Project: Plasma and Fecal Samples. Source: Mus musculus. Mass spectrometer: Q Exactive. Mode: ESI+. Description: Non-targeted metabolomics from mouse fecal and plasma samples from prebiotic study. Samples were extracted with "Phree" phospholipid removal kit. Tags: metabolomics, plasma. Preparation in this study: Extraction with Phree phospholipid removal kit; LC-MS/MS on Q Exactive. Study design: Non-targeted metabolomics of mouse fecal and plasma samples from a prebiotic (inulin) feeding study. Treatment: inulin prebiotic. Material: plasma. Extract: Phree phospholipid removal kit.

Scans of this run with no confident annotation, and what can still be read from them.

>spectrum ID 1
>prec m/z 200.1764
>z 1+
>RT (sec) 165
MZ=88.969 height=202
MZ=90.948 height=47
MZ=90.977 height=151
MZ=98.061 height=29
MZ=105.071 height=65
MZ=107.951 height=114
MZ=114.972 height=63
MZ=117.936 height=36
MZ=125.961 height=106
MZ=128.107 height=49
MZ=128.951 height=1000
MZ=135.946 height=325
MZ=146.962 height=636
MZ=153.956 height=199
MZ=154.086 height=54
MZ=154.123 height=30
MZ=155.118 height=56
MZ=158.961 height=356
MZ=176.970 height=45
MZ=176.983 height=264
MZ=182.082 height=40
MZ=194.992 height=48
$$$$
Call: Fragments with one fitting formula: 155.118 C8H15N2O+.

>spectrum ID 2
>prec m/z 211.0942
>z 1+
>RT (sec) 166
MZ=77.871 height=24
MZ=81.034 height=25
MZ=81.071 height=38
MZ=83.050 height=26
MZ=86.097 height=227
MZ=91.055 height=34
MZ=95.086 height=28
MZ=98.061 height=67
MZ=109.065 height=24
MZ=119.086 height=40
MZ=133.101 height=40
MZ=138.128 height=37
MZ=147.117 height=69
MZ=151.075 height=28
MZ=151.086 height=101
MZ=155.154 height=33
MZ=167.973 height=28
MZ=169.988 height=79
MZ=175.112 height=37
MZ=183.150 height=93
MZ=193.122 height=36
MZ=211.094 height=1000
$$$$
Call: Fragments with one fitting formula: 95.086 C7H11+, 83.050 C5H7O+, 81.071 C6H9+.

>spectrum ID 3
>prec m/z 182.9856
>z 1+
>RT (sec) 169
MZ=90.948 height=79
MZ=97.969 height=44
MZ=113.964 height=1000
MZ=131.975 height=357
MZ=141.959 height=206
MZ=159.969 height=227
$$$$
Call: Likely inorganic or metal-containing ion.

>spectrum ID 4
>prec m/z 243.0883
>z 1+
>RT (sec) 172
MZ=81.070 height=7
MZ=95.086 height=8
MZ=97.065 height=7
MZ=103.055 height=6
MZ=105.070 height=8 ion=C8H9+
MZ=109.102 height=7
MZ=119.086 height=9 ion=C9H11+
MZ=123.118 height=8
MZ=145.075 height=8
MZ=147.117 height=44
MZ=165.127 height=17
MZ=172.087 height=167 ion=C10H10N3+ loss of C2HNO2
MZ=175.112 height=17
MZ=179.108 height=7
MZ=190.098 height=6
MZ=193.122 height=8
MZ=198.066 height=22 ion=C11H8N3O+ loss of CH3NO
MZ=200.083 height=37 ion=C11H10N3O+ loss of HNCO
MZ=216.077 height=129 ion=C11H10N3O2+ loss of HCN
MZ=218.092 height=12
MZ=229.144 height=53
MZ=243.088 height=1000 ion=C12H11N4O2+ (precursor)
$$$$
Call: Likely lumichrome, Cc1cc2nc3[nH]c(=O)[nH]c(=O)c3nc2cc1C (C12H10N4O2, [M+H]+). Class: Pteridines and derivatives.
Chance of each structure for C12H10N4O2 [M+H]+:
- lumichrome, Cc1cc2nc3[nH]c(=O)[nH]c(=O)c3nc2cc1C 74%
- none of these 26%

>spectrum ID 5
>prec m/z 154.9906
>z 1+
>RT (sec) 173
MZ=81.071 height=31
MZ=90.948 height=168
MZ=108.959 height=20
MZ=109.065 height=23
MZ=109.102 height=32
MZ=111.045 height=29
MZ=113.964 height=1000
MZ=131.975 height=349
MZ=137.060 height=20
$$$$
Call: Probably not a sample metabolite as such: iron adduct ion, FeC4H7N2O+.

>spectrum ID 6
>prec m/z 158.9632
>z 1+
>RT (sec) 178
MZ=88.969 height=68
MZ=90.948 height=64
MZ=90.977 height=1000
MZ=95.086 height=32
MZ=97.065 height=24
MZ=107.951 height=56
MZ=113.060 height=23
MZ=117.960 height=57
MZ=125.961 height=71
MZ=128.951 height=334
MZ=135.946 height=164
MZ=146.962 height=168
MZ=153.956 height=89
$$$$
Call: Likely inorganic or metal-containing ion.

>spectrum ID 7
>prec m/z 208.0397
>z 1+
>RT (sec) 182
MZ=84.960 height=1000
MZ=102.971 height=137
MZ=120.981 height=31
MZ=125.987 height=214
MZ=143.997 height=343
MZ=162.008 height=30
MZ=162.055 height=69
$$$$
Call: Probably not a sample metabolite as such: calcium adduct ion, CaC7H10N3O2+.

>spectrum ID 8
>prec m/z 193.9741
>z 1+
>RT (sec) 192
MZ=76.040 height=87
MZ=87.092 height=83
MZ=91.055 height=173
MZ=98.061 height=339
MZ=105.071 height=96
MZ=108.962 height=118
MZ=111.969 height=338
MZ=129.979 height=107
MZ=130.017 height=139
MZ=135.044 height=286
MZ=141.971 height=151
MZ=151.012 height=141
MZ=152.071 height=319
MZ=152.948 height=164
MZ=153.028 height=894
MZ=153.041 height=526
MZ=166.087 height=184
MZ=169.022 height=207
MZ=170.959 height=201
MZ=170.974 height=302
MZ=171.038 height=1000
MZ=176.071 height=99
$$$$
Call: No annotation.
